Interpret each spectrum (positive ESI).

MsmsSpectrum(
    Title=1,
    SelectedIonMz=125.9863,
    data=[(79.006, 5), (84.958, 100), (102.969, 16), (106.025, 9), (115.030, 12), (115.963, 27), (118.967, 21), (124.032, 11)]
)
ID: Probably not a sample metabolite as such: calcium adduct ion, CaC3H4NO2+. A better scan would help confirm this. Retention 496 s.

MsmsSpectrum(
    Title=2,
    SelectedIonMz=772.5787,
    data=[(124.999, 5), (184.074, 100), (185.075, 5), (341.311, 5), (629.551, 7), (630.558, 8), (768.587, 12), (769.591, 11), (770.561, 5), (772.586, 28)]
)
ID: Ion formula probably C43H81NO8P+. What was isolated is the M+2 isotope of that ion. Retention 612 s.

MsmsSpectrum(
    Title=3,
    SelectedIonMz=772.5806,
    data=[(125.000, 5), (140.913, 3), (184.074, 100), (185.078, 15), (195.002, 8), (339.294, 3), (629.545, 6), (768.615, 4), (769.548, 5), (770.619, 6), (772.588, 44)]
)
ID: Ion formula probably C43H83NO8P+. Retention 677 s.
Fragment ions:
m/z 125.000 C2H6O4P+
m/z 184.074 C5H15NO4P+
m/z 772.588 C43H83NO8P+ (precursor)

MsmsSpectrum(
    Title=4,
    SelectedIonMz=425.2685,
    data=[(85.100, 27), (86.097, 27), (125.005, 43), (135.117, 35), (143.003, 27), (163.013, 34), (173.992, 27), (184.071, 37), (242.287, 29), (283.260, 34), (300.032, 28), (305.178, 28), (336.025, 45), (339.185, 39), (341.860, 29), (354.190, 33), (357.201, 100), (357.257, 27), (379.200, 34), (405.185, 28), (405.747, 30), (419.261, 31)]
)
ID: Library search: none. No confident formula. Retention 691 s.

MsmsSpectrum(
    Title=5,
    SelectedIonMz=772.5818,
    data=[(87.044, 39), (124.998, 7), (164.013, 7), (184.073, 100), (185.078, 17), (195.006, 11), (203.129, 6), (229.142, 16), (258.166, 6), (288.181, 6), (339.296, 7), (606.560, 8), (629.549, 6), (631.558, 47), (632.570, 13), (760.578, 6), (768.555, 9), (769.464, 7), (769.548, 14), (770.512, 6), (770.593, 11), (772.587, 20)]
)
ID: Ion formula probably C43H83NO8P+. Likely class: Glycerophospholipids. Retention 743 s.
Fragment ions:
m/z 87.044 C4H7O2+
m/z 184.073 C5H15NO4P+
m/z 195.006 C5H8O6P+
m/z 203.129 C10H19O4+
m/z 229.142 C12H21O4+
m/z 288.181 C14H26NO5+
m/z 629.549 C41H73O4+
m/z 772.587 C43H83NO8P+ (precursor)

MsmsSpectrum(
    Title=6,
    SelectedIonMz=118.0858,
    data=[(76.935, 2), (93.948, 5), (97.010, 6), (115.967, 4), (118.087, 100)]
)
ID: Ion formula probably C5H12NO2+. Retention 777 s.

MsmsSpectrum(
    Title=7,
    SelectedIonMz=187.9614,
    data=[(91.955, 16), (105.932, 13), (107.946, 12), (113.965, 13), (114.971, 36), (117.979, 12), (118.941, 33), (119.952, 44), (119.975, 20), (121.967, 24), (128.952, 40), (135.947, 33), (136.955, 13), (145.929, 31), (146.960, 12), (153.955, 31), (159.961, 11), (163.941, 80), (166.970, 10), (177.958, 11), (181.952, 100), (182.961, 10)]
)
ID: Likely inorganic or metal-containing ion. A better scan would help confirm this. Retention 900 s.

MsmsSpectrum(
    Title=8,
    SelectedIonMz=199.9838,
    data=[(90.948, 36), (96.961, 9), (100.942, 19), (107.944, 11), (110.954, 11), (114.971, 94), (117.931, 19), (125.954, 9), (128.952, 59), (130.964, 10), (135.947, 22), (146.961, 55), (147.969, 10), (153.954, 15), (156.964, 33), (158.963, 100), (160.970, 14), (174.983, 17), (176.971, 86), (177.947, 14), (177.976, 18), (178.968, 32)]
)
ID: Likely inorganic or metal-containing ion. Retention 900 s.

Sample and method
Organism or sample type: Mus musculus
Instrument: maXis
Preparation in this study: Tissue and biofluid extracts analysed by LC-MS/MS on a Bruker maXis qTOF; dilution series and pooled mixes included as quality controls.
Material: fetal intestine
Data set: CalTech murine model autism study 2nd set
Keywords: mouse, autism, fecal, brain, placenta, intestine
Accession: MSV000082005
